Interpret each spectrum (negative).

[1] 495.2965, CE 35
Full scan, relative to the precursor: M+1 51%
strong (>30%): 75.0083 [C2H3O3-] 85.0290 [C4H5O2-] 112.9849 113.0238 [C5H5O3-] 271.2266 [C16H31O3-] 495.2947 [C27H43O8- precursor]
medium (5-30%): 68.9953 71.0133 [C3H3O2-] 246.9981 267.0043
C27H43O8-; most likely C27H44O8 as [M-H]-. No structure assigned. RT = 517 s.
Structure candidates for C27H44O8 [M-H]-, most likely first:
- Pregnanediol glucuronide, CC(O)C1CCC2C3CCC4CC(OC5OC(C(=O)O)C(O)C(O)C5O)CCC4(C)C3CCC12C (0.47)
- CC1CC2CC(OC3OC(C(=O)O)C(O)C(O)C3O)CCC2(C)C2CCC3(C)C(CCC3(C)O)C12 (0.16)
- not listed (0.37)

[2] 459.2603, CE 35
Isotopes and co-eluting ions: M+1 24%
strong (>30%): 59.0134 [C2H3O2-] 71.0134 [C3H3O2-] 75.0083 [C2H3O3-] 85.0290 [C4H5O2-] 87.0082 [C3H3O3-] 113.0238 [C5H5O3-] 283.2265 [C17H31O3-] 391.2837 459.2599 [C23H39O9- precursor]
medium (5-30%): 112.9849
Best ion formula, uncertain: C23H39O9-. RT = 529 s

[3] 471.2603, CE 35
strong (>30%): 71.0134 [C3H3O2-] 75.0083 [C2H3O3-] 85.0290 [C4H5O2-] 112.9849 113.0238 [C5H5O3-] 165.0549 [C9H9O3-] 295.2268 [C18H31O3-] 471.2585 [C24H39O9- precursor]
medium (5-30%): 59.0134 [C2H3O2-] 68.9953
Best ion formula, uncertain: C24H39O9-. The spectrum may be mixed. RT = 538 s

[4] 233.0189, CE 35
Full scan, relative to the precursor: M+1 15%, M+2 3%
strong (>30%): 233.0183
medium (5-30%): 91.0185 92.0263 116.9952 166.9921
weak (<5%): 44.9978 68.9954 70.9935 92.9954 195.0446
C13H8ClO2-; most likely C13H9ClO2 as [M-H]-. No structure assigned. What was isolated is the M+2 isotope of that ion. RT = 557 s

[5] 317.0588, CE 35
strong (>30%): 231.0213 [C13H8ClO2- (C4H6O2 lost)]
medium (5-30%): 112.9851 116.9953 130.9920 256.9834
weak (<5%): 92.9954 140.9954 190.9922 228.9887
[M-H]- of C17H15ClO4; best candidate, uncertain: Fenofibric acid, CC(C)(Oc1ccc(C(=O)c2ccc(Cl)cc2)cc1)C(=O)O. The spectrum may be mixed. RT = 557 s.
Structure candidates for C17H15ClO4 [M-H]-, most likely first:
- Fenofibric acid, CC(C)(Oc1ccc(C(=O)c2ccc(Cl)cc2)cc1)C(=O)O (0.58)
- not listed (0.42)

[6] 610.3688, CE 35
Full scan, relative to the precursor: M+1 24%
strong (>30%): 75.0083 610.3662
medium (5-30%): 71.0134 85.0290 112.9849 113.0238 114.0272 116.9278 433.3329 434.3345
C33H53O10-; most likely C33H54O10 as [M-H]-. No structure assigned. Likely class: Steroids and steroid derivatives. What was isolated is the M+1 isotope of that ion. RT = 569 s

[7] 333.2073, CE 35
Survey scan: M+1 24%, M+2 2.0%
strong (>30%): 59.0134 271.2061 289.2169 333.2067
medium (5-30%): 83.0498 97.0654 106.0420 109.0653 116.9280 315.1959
Ion formula C20H29O4-; adduct and structure open. RT = 571 s

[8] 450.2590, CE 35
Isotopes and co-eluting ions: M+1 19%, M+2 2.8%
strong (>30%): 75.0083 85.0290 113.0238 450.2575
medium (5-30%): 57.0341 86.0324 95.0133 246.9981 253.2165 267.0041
C25H37O7-; most likely C25H38O7 as [M-H]-. No structure assigned. What was isolated is the M+1 isotope of that ion. RT = 584 s

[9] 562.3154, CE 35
strong (>30%): 277.2165 [C18H29O2-]
medium (5-30%): 78.9585 [O3P-] 224.0687 [C7H15NO5P-] 502.2939
weak (<5%): 168.0427
C27H49NO9P-; most likely C26H48NO7P as [M+HCOO]-. No structure assigned. The spectrum may be mixed. RT = 590 s

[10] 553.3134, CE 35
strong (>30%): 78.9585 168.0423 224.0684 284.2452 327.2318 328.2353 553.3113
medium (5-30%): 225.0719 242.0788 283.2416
C29H47NO7P-; most likely C29H48NO7P as [M-H]-. No structure assigned. What was isolated is the M+1 isotope of that ion. The spectrum may be mixed. RT = 603 s

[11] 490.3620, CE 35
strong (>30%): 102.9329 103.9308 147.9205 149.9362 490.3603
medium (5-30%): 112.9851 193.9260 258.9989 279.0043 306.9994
Ion formula C30H49O5-; adduct and structure open. What was isolated is the M+1 isotope of that ion. The spectrum may be mixed. RT = 617 s

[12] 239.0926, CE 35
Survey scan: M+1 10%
strong (>30%): 65.0028 [C4HO-]
medium (5-30%): 57.0342 [C3H5O-] 74.9903 92.9953 104.9951 108.9901 132.9898 136.9872 167.1069 [C10H15O2- (C2O3 lost)] 239.0912 [C12H15O5- precursor]
C12H15O5-; most likely C12H16O5 as [M-H]-. No structure assigned. RT = 624 s

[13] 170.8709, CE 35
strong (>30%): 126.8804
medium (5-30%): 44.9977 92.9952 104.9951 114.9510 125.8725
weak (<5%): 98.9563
Likely inorganic or metal-containing ion. RT = 805 s

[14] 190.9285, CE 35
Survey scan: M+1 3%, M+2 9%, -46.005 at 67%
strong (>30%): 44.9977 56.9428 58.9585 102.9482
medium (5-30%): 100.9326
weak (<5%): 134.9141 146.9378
Likely inorganic or metal-containing ion. RT = 845 s

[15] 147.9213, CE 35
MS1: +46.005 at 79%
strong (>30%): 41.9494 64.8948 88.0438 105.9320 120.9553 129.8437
Likely inorganic or metal-containing ion. RT = 898 s

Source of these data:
Organism or sample type: Homo sapiens
Mass spectrometer: Thermo Orbitrap Fusion Lumos Tribrid
Treatment: CD19 CAR T cell therapy
Time: day 28 after CAR T infusion
Material: bone marrow serum
Method: reversed-phase negative
Clinical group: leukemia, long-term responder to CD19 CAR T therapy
This injection: sample source: Bone marrow serum
Title: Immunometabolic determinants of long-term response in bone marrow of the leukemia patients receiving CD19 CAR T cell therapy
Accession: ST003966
